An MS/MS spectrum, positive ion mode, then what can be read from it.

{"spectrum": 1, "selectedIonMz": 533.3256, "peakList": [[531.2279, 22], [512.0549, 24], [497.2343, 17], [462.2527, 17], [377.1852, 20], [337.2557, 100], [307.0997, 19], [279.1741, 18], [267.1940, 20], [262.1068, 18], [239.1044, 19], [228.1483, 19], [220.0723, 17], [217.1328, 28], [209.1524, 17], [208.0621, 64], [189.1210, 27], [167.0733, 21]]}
Best ion formula, uncertain: C26H49N2O7S+. Class: Steroids and steroid derivatives. Confidence 0.66. Elutes at 268 s.
Peak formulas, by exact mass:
  167.0733 = C6H15O3S+
  208.0621 = C13H8N2O+•
  217.1328 = C13H17N2O+
  220.0723 = C12H12O4+•
  262.1068 = C14H16NO4+
  267.1940 = C16H27O3+
  337.2557 = C21H37OS+
  462.2527 = C22H40NO7S+
Ranked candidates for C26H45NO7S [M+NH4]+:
  0.24 Taurocholic acid, CC(CCC(=O)NCCS(=O)(=O)O)C1CCC2C3C(O)CC4CC(O)CCC4(C)C3CC(O)C12C
  0.06 CC(CCC(=O)NCCS(=O)(=O)O)C1CCC2C3(O)CCC4CC(O)CCC4(C)C3CC(O)C12C
  0.03 taurohyocholic acid, CC(CCC(=O)NCCS(=O)(=O)O)C1CCC2C3C(O)C(O)C4CC(O)CCC4(C)C3CCC12C
  0.67 something else

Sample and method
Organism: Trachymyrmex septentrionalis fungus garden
Instrument: maXis
Study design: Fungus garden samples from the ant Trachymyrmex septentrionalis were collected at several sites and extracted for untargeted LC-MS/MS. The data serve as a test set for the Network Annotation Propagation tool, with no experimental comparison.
Extract: dichloromethane/methanol
Material: fungus garden
Method: C18 reversed phase, ESI, maXis Q-TOF
Dataset: NSF T septentrionalis Fungus Gardens Extracts 01
